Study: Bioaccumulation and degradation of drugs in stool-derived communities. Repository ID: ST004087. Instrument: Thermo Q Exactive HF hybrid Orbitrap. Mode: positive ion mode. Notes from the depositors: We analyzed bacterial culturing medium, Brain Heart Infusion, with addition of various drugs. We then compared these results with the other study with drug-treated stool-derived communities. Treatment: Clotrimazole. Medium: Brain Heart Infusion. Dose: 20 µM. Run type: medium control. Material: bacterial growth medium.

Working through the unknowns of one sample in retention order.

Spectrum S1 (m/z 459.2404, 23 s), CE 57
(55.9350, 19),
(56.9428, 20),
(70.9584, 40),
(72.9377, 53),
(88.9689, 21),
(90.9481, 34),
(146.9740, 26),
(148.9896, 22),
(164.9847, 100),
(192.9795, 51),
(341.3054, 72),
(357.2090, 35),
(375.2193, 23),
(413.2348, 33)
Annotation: Neutral losses: CH2O2 to 413.2348.

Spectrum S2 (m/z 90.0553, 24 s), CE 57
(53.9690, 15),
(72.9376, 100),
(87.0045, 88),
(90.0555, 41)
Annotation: The ion is C3H8NO2+. A better scan would help confirm this. Much of the strong signal is not assigned to this ion.

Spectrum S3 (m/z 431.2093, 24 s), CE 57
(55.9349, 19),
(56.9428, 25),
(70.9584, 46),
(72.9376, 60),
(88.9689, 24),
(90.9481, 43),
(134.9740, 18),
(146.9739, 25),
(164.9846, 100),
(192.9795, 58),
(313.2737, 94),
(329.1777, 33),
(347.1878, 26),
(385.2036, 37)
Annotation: Neutral losses: CH2O2 to 385.2036.

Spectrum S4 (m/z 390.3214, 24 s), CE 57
(55.0548, 13) "C4H7+",
(57.0704, 16) "C4H9+",
(67.0548, 17) "C5H7+",
(69.0703, 12) "C5H9+",
(71.0860, 13) "C5H11+",
(79.0547, 6) "C6H7+",
(81.0703, 22) "C6H9+",
(83.0861, 9) "C6H11+",
(95.0858, 22) "C7H11+",
(97.1014, 10) "C7H13+",
(109.1015, 10) "C8H13+",
(263.2373, 6) "C18H31O+ (loss of C3H13NO4)",
(299.2581, 20) "C18H35O3+ (loss of C3H9NO2)",
(355.2843, 100) "C21H39O4+ (loss of H2O + NH3)"
Annotation: A weak lead: MG 18:1;O, C21H40O5, [M+NH4]+.

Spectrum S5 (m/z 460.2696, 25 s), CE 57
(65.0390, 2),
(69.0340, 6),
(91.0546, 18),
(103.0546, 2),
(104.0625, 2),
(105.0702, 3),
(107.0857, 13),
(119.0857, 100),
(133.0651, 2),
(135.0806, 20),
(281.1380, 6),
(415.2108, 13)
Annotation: Ranked ion formulas (unconfirmed): C26H38NO6+ (score 0.84, explains 87%). If C26H38NO6+: fragment formulas: 135.0806 C9H11O+, 119.0857 C9H11+, 107.0857 C8H11+, 91.0546 C7H7+, 69.0340 C4H5O+.

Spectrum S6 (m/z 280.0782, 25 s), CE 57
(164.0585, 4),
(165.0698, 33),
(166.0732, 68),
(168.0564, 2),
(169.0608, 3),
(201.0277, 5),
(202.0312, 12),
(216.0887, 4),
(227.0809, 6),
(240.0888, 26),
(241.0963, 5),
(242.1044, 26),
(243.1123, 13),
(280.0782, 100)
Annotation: Neutral losses: C6H6 to 202.0312. Low-mass fragments fit 166.0732 C6H8N5O+.

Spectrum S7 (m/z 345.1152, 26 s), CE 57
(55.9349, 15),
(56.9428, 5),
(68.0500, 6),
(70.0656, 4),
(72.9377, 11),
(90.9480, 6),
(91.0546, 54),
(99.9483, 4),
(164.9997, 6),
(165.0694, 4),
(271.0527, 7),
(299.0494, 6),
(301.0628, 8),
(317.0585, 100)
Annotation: Low-mass fragments fit 91.0546 C7H7+, 68.0500 C4H6N+. Commonly read as 91.0546 (benzyl or tropylium), though other structures fit.

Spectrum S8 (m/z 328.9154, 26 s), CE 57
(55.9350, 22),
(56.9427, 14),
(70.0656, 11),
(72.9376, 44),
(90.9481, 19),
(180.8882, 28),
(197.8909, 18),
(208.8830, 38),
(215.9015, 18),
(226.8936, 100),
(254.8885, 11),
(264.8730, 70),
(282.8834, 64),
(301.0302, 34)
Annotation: Likely inorganic or metal-containing ion.
